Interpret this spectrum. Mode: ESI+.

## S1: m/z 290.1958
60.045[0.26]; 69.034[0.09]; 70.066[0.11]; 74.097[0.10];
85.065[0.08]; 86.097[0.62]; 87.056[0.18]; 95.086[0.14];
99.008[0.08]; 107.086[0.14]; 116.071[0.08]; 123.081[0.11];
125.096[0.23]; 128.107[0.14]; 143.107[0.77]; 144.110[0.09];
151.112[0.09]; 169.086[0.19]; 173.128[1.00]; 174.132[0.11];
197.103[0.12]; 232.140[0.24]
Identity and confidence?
Tentative composition C14H28NO5+. A better scan would help confirm this. Estimated probability 0.76. It comes off at 140 s.
Assigned peaks: 60.045: C2H6NO+ | 69.034: C4H5O+ | 70.066: C4H8N+ | 74.097: C4H12N+ | 85.065: C5H9O+ | 86.097: C5H12N+ | 95.086: C7H11+ | 99.008: C4H3O3+ | 107.086: C8H11+ | 116.071: C5H10NO2+ | 123.081: C8H11O+ | 125.096: C8H13O+ | 128.107: C7H14NO+ | 143.107: C8H15O2+ | 151.112: C10H15O+

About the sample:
Organism: Homo sapiens
MS platform: Q Exactive
Study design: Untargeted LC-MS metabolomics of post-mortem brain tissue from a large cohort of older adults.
Material: brain tissue
Title: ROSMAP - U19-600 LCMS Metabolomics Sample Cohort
